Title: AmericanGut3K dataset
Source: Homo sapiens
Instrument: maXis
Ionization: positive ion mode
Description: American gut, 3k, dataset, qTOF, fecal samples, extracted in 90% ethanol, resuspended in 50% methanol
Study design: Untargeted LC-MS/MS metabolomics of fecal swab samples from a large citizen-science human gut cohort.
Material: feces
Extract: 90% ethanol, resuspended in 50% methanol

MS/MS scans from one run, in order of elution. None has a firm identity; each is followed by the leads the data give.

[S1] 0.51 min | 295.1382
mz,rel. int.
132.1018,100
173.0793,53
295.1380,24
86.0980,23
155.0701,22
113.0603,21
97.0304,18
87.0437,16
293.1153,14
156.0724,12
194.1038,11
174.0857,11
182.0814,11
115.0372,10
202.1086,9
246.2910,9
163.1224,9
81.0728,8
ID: Small ions: 163.1224 C10H15N2+, 132.1018 C6H14NO2+, 87.0437 C4H7O2+.

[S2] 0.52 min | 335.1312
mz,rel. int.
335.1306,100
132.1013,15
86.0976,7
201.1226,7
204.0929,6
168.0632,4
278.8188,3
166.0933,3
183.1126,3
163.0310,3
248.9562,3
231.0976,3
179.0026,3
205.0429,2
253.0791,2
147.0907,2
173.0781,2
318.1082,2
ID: Mass differences fit C6H10O5 to 173.0781. Small ions: 132.1013 C6H14NO2+.

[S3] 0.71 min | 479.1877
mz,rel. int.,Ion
166.0849,100,C9H12NO2+
204.0883,71,C11H12N2O2+•
138.0550,39,C7H8NO2+
120.0812,31,C8H10N+
168.0650,22,C8H10NO3+
277.1242,21,
319.1355,19,
186.0763,18,C8H12NO4+
131.0488,15,C9H7O+
479.1918,14,
329.1706,13,C15H25N2O6+
144.0746,13,
188.0869,12,
460.2006,12,
169.0654,11,
232.9224,11,
243.0755,11,C13H11N2O3+
393.1253,11,C15H23NO11+•
ID: Composition C19H31N2O12+; not identified further. A better scan would help confirm this. (p = 0.92).
Chance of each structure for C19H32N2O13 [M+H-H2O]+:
- (NAG)(NAM)-None, CC(=O)NC1C(OC2C(CO)OC(O)C(NC(C)=O)C2OC(C)C(=O)O)OC(CO)C(O)C1O (0.42)
- beta-MurNAc-(1->4)-GlcpNAc, CC(=O)NC1C(O)OC(CO)C(OC2OC(CO)C(O)C(OC(C)C(=O)O)C2NC(C)=O)C1O (0.03)
- something else (0.55)

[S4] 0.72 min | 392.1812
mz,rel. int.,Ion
166.0851,100,C9H12NO2+
227.1042,23,C13H13N3O+•
182.0793,15,
120.0799,13,C8H10N+
209.1002,11,
372.2302,11,
181.0937,10,
207.0468,10,
345.1919,9,
289.9927,9,
328.1120,9,
261.0957,9,
392.1856,9,
182.1015,8,C6H16NO5+
390.1425,8,
86.0986,8,
116.0727,8,
187.0251,8,
ID: Best ion formula, uncertain: C19H26N3O6+. (p = 0.58)

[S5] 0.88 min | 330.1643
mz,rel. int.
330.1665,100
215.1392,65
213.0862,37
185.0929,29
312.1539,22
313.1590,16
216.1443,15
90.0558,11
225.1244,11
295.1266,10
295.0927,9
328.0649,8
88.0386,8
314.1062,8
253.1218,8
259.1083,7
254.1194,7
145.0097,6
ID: Mass differences fit H2O to 312.1539, H2O + NH3 to 295.1266. Small ions: 88.0386 C3H6NO2+.

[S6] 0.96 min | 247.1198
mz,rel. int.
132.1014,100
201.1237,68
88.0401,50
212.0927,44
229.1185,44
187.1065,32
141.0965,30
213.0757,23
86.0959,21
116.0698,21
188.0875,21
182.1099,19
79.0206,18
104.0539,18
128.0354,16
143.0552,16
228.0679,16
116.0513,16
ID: Small ions: 132.1014 C6H14NO2+, 116.0698 C5H10NO2+, 86.0959 C5H12N+.

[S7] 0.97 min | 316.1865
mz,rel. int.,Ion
215.1378,100,C10H19N2O3+
199.1055,40,
201.1220,40,C9H17N2O3+
156.1027,15,
143.1195,14,
216.1559,13,
171.1127,13,C8H15N2O2+
186.0925,12,
233.1037,12,C13H15NO3+•
258.1397,11,
314.1336,11,
153.1149,10,
171.0939,10,
200.1389,10,C9H18N3O2+
294.0854,10,
299.1610,10,
178.1196,9,
134.0963,9,C9H12N+
ID: Best ion formula, uncertain: C14H26N3O5+. (p = 0.58)

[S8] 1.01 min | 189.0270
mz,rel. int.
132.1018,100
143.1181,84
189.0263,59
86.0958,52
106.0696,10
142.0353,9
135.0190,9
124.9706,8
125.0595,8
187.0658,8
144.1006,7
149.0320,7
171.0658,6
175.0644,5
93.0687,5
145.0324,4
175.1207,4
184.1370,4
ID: Composition C7H6N2NaO3+; not identified further. This ion alone may not settle the call. Some main peaks are unassigned, so the spectrum may be mixed.

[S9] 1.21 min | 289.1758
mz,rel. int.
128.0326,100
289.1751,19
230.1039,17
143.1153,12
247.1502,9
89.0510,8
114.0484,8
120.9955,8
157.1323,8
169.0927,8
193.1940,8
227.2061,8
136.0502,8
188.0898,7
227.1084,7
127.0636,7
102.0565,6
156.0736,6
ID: Composition C13H25N2O5+; not identified further. A better scan would help confirm this. Some main peaks are unassigned, so the spectrum may be mixed.

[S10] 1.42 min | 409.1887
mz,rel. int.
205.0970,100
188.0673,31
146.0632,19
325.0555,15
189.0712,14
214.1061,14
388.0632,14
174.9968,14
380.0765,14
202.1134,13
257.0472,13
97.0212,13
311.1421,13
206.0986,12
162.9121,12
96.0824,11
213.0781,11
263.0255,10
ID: Best ion formula, uncertain: C22H25N4O4+. A better scan would help confirm this.

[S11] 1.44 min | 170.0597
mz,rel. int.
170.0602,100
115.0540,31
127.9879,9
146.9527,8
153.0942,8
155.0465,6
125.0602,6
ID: Best ion formula, uncertain: C11H8NO+.

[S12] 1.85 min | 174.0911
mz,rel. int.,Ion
130.0656,100,C9H8N+ (C2H4O lost)
150.0127,12,
133.0975,10,
156.0796,10,C11H10N+ (H2O lost)
156.1047,8,
162.0312,8,
119.0453,7,
122.0169,7,
128.0736,7,
86.0947,7,
154.0365,7,
171.0565,6,
155.1068,6,
99.0222,6,
110.0588,6,C6H8NO+ (C5H4 lost)
156.9993,5,
ID: Likely formula C11H11NO ([M+H]+, ion C11H12NO+). (p = 0.82)

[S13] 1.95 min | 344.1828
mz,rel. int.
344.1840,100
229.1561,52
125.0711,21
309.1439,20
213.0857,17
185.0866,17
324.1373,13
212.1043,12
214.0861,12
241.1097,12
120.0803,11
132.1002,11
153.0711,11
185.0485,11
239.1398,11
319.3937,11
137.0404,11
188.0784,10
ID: Mass differences fit H2O + NH3 to 309.1439. Small ions: 125.0711 C6H9N2O+, 120.0803 C8H10N+.

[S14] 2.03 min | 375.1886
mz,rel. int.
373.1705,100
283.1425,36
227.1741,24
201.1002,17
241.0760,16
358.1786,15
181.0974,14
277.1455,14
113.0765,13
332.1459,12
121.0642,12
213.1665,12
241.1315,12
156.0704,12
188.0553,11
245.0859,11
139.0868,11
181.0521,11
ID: Small ions: 121.0642 C8H9O+.

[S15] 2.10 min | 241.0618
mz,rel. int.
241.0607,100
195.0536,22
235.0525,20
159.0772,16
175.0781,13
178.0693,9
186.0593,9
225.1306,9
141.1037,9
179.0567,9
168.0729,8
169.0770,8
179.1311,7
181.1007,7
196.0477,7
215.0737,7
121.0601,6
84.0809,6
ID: No confident match or formula.

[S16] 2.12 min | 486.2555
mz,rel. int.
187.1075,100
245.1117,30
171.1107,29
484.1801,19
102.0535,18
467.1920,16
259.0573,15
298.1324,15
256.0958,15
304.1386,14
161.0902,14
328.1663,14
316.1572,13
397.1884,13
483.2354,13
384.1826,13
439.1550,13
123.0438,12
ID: Small ions: 123.0438 C7H7O2+.

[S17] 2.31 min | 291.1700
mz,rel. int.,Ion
291.1703,100,C16H23N2O3+ precursor
245.1649,77,C15H21N2O+ (CH2O2 lost)
84.0801,25,C5H10N+
246.1683,19,
200.1450,9,
85.0805,6,
263.1789,6,
120.0848,5,
289.1180,5,
274.1263,5,
289.1571,5,
228.1226,4,
195.0681,4,
153.8467,4,
245.0900,4,
160.0597,3,
230.1018,3,
245.1168,3,C15H17O3+ (CH6N2 lost)
ID: Likely formula C16H22N2O3 ([M+H]+, ion C16H23N2O3+). (p = 0.85)

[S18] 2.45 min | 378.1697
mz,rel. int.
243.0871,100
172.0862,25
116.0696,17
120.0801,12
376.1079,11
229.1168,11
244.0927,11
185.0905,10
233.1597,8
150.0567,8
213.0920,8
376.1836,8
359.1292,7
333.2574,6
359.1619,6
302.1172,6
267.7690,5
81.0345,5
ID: Small ions: 172.0862 C10H10N3+, 120.0801 C8H10N+.

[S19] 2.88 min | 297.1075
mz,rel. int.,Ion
136.0393,100,C7H6NO2+ (piece *c1cccc(NC=O)c1O)
164.0338,74,C8H6NO3+ (piece *C(=O)c1cccc(NC=O)c1O)
297.1096,22,C13H17N2O6+ precursor
134.0816,14,C5H12NO3+ (piece *NC(C(=O)OC)C(C)O)
116.0685,11,
237.0854,9,C11H13N2O4+ (piece *C(NC(=O)c1cccc(NC=O)c1O)C(C)O)
137.0429,7,
279.0988,6,
251.1039,6,
165.0311,5,
146.0238,4,
265.0806,4,C12H13N2O5+ (CH4O lost)
182.0441,4,
280.1041,3,
295.1395,3,
108.0442,3,
135.0860,3,
89.0611,3,
ID: Likely COC(=O)C(NC(=O)c1cccc(NC=O)c1O)C(C)O (C13H16N2O6, [M+H]+). Class: Benzene and substituted derivatives. (p = 0.80).
Chance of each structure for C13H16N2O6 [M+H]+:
- COC(=O)C(NC(=O)c1cccc(NC=O)c1O)C(C)O (0.80)
- something else (0.20)

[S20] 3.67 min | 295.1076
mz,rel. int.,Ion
146.0233,100,
177.0649,71,C9H9N2O2+
120.0423,22,
178.0701,13,
236.0672,13,
147.0268,11,
208.0780,10,
146.9571,6,
264.0754,5,
162.1287,5,
293.1379,5,
293.1829,5,
136.0683,5,
210.0853,5,
130.0311,4,
132.0431,4,C8H6NO+
286.6887,4,
146.1047,4,
ID: Best ion formula, uncertain: C17H15N2O3+. This ion alone may not settle the call. (p = 0.52)

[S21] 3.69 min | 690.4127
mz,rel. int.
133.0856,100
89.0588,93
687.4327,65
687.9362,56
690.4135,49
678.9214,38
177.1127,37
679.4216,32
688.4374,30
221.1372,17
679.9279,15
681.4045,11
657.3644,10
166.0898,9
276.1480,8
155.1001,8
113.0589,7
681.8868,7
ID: Small ions: 133.0856 C6H13O3+, 113.0589 C6H9O2+.

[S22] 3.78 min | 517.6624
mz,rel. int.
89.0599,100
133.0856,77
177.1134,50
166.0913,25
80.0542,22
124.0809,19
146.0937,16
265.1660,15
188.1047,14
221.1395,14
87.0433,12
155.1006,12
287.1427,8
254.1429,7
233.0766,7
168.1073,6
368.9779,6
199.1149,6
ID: Small ions: 133.0856 C6H13O3+, 89.0599 C4H9O2+, 87.0433 C4H7O2+.

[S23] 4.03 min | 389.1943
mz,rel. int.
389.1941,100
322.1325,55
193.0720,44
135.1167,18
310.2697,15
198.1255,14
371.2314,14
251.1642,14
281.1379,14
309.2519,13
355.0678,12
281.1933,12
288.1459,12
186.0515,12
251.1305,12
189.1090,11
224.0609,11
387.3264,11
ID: Small ions: 135.1167 C10H15+.

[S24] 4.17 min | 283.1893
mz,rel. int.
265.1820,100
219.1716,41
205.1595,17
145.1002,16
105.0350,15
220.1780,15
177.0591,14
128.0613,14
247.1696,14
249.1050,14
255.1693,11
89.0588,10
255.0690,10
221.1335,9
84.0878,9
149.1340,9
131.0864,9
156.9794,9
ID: Mass differences fit CH2O2 + H2O to 219.1716.

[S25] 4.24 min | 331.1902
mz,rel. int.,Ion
209.0809,100,C11H13O4+
331.1900,69,C20H27O4+ precursor
187.1493,46,
159.1204,14,
163.1476,12,C12H19+
210.0836,10,
313.1826,10,
149.1321,9,C11H17+
185.1341,9,
169.0493,9,C8H9O4+
125.0197,9,
150.1339,8,
191.0728,7,
215.1081,7,
83.0125,7,C4H3O2+
295.1599,7,
285.1877,7,
107.0843,6,C8H11+
ID: Likely formula C20H26O4 ([M+H]+, ion C20H27O4+). (p = 0.71)
